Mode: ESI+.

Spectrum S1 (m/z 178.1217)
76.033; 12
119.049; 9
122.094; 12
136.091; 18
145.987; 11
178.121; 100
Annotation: Ion formula C11H16NO+; adduct and structure open. A better scan would help confirm this. RT = 795 s

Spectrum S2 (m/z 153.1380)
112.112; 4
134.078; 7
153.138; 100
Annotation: Best ion formula, uncertain: C9H17N2+. A better scan would help confirm this. RT = 799 s

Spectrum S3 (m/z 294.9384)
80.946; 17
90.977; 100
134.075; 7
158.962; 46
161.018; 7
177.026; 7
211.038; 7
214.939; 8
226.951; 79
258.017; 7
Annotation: Likely inorganic or metal-containing ion. RT = 803 s

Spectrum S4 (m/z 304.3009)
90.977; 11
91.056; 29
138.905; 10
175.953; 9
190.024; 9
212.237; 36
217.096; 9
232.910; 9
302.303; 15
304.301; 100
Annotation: [M]+ of C21H38N; a weak lead is Benzododecinium, CCCCCCCCCCCC[N+](C)(C)Cc1ccccc1 or something close to it. RT = 800 s

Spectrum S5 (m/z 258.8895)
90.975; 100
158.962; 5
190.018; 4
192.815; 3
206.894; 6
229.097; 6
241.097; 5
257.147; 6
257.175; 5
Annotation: Probably not a sample metabolite as such: salt cluster ion, CH5O4Cl2Na3K+. A better scan would help confirm this. RT = 802 s

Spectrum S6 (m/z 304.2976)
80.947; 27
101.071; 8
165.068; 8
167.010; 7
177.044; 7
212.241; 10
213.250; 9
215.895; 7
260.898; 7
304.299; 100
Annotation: Best ion formula, uncertain: C21H38N+. A better scan would help confirm this. RT = 796 s

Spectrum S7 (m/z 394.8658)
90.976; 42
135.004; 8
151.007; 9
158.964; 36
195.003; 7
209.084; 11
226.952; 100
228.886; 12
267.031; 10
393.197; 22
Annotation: Likely inorganic or metal-containing ion. RT = 797 s

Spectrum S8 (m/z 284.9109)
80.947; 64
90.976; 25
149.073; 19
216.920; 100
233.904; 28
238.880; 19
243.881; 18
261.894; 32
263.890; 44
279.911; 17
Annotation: Likely inorganic or metal-containing ion. A better scan would help confirm this. RT = 797 s

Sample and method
MS platform: maXis
Run type: pooled QC
Title: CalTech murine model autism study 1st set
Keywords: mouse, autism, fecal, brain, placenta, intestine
